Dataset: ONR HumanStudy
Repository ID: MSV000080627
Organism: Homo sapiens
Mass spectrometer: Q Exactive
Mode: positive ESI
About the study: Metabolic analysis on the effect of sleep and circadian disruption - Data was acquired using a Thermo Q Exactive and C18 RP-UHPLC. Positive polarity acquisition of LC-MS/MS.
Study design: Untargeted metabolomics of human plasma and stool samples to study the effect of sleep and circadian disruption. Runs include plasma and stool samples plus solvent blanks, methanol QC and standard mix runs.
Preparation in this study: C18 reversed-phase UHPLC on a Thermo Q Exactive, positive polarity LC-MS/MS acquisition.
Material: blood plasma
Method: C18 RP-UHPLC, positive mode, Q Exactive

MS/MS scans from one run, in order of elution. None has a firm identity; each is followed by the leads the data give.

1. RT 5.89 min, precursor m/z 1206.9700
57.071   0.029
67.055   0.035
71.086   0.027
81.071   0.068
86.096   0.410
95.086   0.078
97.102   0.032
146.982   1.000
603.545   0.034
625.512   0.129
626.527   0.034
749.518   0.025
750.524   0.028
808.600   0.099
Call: Tentative composition C64H136NO18+. Another ion of the same compound would help confirm this. Some main peaks are unassigned, so the spectrum may be mixed.

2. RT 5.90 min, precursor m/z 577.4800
55.055   0.354 "C4H7+"
57.070   0.428 "C4H9+"
67.054   0.591 "C5H7+"
69.070   0.638 "C5H9+"
81.070   0.800 "C6H9+"
83.086   0.556 "C6H11+"
93.071   0.326 "C7H9+"
95.086   1.000 "C7H11+"
97.101   0.852 "C7H13+"
109.101   0.475 "C8H13+"
121.103   0.529
125.098   0.340
279.232   0.451 "C18H31O2+"
559.482   0.340
Call: Tentatively the lipid FA 36:3;O4 (C36H66O6, [M+H-H2O]+). Confidence 0.65.

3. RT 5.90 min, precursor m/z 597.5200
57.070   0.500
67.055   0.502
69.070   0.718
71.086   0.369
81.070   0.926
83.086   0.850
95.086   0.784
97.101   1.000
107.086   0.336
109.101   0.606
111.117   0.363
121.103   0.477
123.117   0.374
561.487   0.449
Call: Formula candidates: C35H69N2O5+, score 0.91. The first would be C35H68N2O5 as [M+H]+. Assuming C35H69N2O5+: fragments: 123.117 C9H15+, 111.117 C8H15+, 109.101 C8H13+, 107.086 C8H11+, 97.101 C7H13+, 95.086 C7H11+, 83.086 C6H11+, 81.070 C6H9+, 71.086 C5H11+, 69.070 C5H9+, 67.055 C5H7+, 57.070 C4H9+. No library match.

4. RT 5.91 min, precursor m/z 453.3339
57.071   0.038
81.071   0.022
83.087   0.026
95.086   0.028
109.102   0.029
111.118   0.021
138.129   0.033
184.136   0.113
187.037   1.000 "C9H8NaO3+"
188.043   0.107
270.319   0.022
413.274   0.025
436.421   0.047
453.334   0.277 "precursor"
Call: Tentative composition C28H46NaO3+. Confidence 0.68.
Ranked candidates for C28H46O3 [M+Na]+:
Cc1cc(O)c(C=O)c2c1OC(C)(CCCC(C)CCCC(C)CCCC(C)C)CC2, p=18%
CC1=C(C)C2=C(CCC(C)(CCCC(C)CCCC(C)CCCC(C)C)O2)C(=O)C1=O, p=10%
Cc1c(O)cc2c(c1C=O)OC(C)(CCCC(C)CCCC(C)CCCC(C)C)CC2, p=7%
CC(=CCC1=C(O)C(C)=C(C)C(=O)C1=O)CCCC(C)CCCC(C)CCCC(C)C, p=6%
CC(=O)c1c(O)ccc2c1OC(C)(CCCC(C)CCCC(C)CCCC(C)C)CC2, p=5%
other, p=54%

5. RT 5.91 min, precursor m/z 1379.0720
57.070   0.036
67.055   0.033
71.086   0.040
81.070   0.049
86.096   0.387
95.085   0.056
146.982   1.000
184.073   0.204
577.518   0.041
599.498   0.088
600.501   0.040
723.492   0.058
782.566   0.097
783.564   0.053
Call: Small ions: 95.085 C7H11+, 86.096 C5H12N+. Formula: undetermined. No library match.

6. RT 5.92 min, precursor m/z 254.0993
57.071   0.035
60.045   0.033
69.071   0.047 "C5H9+"
81.071   0.032
83.086   0.042 "C6H11+"
86.061   0.032
87.044   0.619 "C4H7O2+"
97.102   0.034
172.097   1.000 "C8H14NO3+ (C2H3NaO2 lost)"
173.100   0.114
186.116   0.040
194.080   0.078 "C8H13NNaO3+ (C2H4O2 lost)"
212.241   0.034
254.100   0.138 "precursor"
Call: [M+Na]+ of C10H17NO5; best candidate, uncertain: 2-[acetyl(2-acetyloxyethyl)amino]ethyl acetate, CC(=O)OCCN(CCOC(C)=O)C(C)=O. Class: Carboxylic acids and derivatives. Confidence 0.64.
Ranked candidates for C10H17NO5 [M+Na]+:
2-[acetyl(2-acetyloxyethyl)amino]ethyl acetate, CC(=O)OCCN(CCOC(C)=O)C(C)=O, p=64%
other, p=36%

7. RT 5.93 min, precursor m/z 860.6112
69.071   0.032
81.071   0.028
86.097   0.107 "C5H12N+"
95.086   0.035
146.984   0.136
184.073   0.178 "C9H12O4+•"
250.257   0.091
262.252   1.000 "C18H32N+"
263.255   0.157
264.270   0.050
280.267   0.082
500.495   0.027
518.490   0.159 "C34H64NO2+"
519.506   0.094
Call: Tentatively the lipid Hex2Cer 34:2;O2 (C46H85NO13, [M+H]+). Confidence 0.76.

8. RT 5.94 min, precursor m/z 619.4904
337.234   0.056 "C18H34NaO4+"
339.250   1.000 "C18H36NaO4+"
340.254   0.217
619.490   0.672 "precursor"
Call: Tentative composition C36H68NaO6+. Confidence 0.61.

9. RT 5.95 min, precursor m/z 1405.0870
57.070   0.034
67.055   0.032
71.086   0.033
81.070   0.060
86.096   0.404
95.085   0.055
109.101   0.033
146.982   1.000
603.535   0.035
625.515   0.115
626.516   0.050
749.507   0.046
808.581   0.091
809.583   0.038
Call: Small ions: 95.085 C7H11+, 86.096 C5H12N+, 81.070 C6H9+. Formula: undetermined. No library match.

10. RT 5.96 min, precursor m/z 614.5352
57.070   0.326 "C4H9+"
69.070   0.720 "C5H9+"
71.086   0.271 "C5H11+"
81.070   0.532 "C6H9+"
83.086   0.818 "C6H11+"
95.085   0.550 "C7H11+"
97.101   1.000 "C7H13+"
109.101   0.400 "C8H13+"
111.117   0.529 "C8H15+"
133.101   0.281 "C10H13+"
245.226   0.665 "C18H29+"
263.236   0.780 "C18H31O+"
281.247   0.830 "C18H33O2+"
299.257   0.626 "C18H35O3+"
Call: Tentative composition C36H72NO6+. Confidence 0.62.

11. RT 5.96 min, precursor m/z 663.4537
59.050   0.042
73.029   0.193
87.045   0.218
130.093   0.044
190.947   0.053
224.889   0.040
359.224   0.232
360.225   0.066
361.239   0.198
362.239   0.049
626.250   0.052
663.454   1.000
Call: Small ions: 87.045 C4H7O2+, 73.029 C3H5O2+, 59.050 C3H7O+. Formula: undetermined. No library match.

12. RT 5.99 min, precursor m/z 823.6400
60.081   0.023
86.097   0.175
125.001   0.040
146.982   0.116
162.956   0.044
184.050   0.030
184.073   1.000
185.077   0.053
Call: Likely the lipid PC O-40:5 (C48H88NO7P, [M+H]+). The selected precursor is its M+1 isotope peak. Confidence 0.72.

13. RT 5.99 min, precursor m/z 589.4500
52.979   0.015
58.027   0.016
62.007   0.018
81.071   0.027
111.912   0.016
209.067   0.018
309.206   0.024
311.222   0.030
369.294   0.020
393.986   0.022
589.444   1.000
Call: Tentative composition C36H61O6+. A better scan would help confirm this.

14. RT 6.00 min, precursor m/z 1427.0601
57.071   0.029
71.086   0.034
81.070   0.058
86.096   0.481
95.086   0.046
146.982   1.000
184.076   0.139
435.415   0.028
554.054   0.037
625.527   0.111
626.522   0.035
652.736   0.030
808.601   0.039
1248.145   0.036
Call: Small ions: 86.096 C5H12N+, 81.070 C6H9+. Formula: undetermined. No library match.

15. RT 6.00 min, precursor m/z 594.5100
57.071   0.381 "C4H9+"
67.055   0.435 "C5H7+"
69.070   0.484 "C5H9+"
71.086   0.424 "C5H11+"
81.070   1.000 "C6H9+"
83.086   0.584 "C6H11+"
93.071   0.407 "C7H9+"
95.085   0.957 "C7H11+"
97.101   0.674 "C7H13+"
109.101   0.639 "C8H13+"
121.101   0.445 "C9H13+"
123.118   0.372
135.118   0.400
391.356   0.465 "C26H47O2+"
Call: C36H68NO5+; most likely C36H64O5 as [M+NH4]+. No structure assigned. Confidence 0.89.

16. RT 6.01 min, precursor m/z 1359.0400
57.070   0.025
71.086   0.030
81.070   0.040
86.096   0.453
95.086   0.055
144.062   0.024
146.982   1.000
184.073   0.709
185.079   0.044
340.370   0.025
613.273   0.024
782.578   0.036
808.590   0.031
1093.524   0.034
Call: Small ions: 95.086 C7H11+, 86.096 C5H12N+. Formula: undetermined. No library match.

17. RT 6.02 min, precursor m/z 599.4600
57.070   0.074 "C4H9+"
69.071   0.092 "C5H9+"
71.086   0.058 "C5H11+"
81.071   0.093 "C6H9+"
83.086   0.101 "C6H11+"
95.086   0.044 "C7H11+"
97.102   0.134 "C7H13+"
109.102   0.054 "C8H13+"
121.102   0.054
125.097   0.052
139.113   0.056
195.101   0.057 "C11H15O3+"
562.501   0.105
599.465   1.000 "precursor"
Call: Tentative composition C36H64NaO5+.

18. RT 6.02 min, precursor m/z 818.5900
57.034   0.081 "C3H5O+"
57.070   0.182 "C4H9+"
69.071   0.053 "C5H9+"
71.086   0.183 "C5H11+"
81.071   0.030
85.101   0.135 "C6H13+"
86.096   0.478 "C5H12N+"
125.001   0.032
146.982   0.478
184.073   1.000 "C5H15NO4P+"
185.077   0.125
186.081   0.065
635.550   0.030
759.544   0.066
Call: Tentatively the lipid PC 36:2;O2 (C44H84NO10P, [M+H]+). Confidence 0.61.

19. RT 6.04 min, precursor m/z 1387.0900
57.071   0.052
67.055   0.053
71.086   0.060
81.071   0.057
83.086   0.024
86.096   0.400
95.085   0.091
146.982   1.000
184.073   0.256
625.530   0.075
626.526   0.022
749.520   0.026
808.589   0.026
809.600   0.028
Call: Small ions: 95.085 C7H11+, 86.096 C5H12N+, 81.071 C6H9+, 71.086 C5H11+, 67.055 C5H7+, 57.071 C4H9+. Formula: undetermined. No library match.

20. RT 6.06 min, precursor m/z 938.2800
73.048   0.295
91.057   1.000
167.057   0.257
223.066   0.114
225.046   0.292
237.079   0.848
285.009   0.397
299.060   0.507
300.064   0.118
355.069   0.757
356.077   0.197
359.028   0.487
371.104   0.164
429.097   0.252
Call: Reads as siloxane background ion. Confidence 0.95.

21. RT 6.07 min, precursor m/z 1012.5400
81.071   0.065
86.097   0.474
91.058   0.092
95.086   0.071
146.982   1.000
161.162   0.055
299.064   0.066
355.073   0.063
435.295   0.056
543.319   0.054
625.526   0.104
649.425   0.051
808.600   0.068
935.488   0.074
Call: Small ions: 95.086 C7H11+, 86.097 C5H12N+, 81.071 C6H9+. Formula: undetermined. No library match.

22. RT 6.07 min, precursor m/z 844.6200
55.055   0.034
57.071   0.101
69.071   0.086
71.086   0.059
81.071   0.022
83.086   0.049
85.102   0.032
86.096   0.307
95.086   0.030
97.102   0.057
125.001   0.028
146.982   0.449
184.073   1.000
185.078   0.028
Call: Small ions: 97.102 C7H13+, 86.096 C5H12N+, 71.086 C5H11+, 69.071 C5H9+, 57.071 C4H9+. Formula: undetermined. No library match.

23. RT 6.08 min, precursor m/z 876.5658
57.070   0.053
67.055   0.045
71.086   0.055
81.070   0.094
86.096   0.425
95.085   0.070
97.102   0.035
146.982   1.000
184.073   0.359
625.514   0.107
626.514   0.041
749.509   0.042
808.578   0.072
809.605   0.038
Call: Small ions: 95.085 C7H11+, 86.096 C5H12N+, 81.070 C6H9+, 71.086 C5H11+, 57.070 C4H9+. Formula: undetermined. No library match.

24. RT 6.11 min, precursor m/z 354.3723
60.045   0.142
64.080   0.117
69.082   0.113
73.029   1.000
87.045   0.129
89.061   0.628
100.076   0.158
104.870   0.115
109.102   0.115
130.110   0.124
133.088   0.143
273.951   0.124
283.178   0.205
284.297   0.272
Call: Small ions: 109.102 C8H13+, 100.076 C5H10NO+, 89.061 C4H9O2+, 73.029 C3H5O2+, 60.045 C2H6NO+. Formula: undetermined. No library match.

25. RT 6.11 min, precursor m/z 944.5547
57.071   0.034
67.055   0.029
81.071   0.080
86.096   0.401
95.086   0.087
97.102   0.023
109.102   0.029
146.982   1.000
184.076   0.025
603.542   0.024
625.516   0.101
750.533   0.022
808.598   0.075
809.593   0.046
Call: Small ions: 95.086 C7H11+, 86.096 C5H12N+, 81.071 C6H9+. Formula: undetermined. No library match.

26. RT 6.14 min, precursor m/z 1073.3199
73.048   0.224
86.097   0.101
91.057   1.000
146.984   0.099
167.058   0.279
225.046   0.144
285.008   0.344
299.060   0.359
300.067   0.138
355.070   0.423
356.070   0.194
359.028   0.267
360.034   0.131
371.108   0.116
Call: Reads as siloxane background ion. Confidence 0.95.

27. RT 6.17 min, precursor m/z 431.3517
57.070   0.159 "C4H9+"
71.086   0.166 "C5H11+"
83.085   0.082 "C6H11+"
85.101   0.109 "C6H13+"
90.977   0.217
151.075   0.201 "C9H11O2+"
158.964   0.162
165.093   0.099
167.070   1.000 "C9H11O3+"
168.073   0.139
193.087   0.107 "C11H13O3+"
207.101   0.129 "C12H15O3+"
226.951   0.092
431.350   0.240 "precursor"
Call: Tentative composition C28H47O3+. Confidence 0.78.
Ranked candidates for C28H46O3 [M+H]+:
CC(=CCC1=C(O)C(C)=C(C)C(=O)C1=O)CCCC(C)CCCC(C)CCCC(C)C, p=14%
CC1=C(C)C2=C(CCC(C)(CCCC(C)CCCC(C)CCCC(C)C)O2)C(=O)C1=O, p=12%
other, p=74%

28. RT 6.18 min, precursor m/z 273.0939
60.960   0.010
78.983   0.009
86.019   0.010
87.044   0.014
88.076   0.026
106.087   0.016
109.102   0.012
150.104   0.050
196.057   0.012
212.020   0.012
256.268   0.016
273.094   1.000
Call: Tentative composition C10H18NaO7+. Another ion of the same compound would help confirm this.

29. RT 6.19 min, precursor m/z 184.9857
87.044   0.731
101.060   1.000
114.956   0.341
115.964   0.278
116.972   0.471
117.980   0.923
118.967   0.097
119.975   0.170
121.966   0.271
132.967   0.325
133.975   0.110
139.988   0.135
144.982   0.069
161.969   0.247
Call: Reads as inorganic or metal-containing ion. Confidence 0.80.
